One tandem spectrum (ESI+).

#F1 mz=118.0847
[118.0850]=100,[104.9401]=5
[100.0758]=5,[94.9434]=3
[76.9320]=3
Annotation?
Likely inorganic or metal-containing ion. This scan alone may not settle the call. Estimated probability 0.73. RT 11.1 min.

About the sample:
Organism or sample type: Citrus sinensis
Acquired on: maXis 4G
Preparation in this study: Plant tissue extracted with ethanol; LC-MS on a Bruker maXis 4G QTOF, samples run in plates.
This injection: genotype: rootstock: Swingle; hlb disease rating: 3; strain: Valencia; material: Roots
Study: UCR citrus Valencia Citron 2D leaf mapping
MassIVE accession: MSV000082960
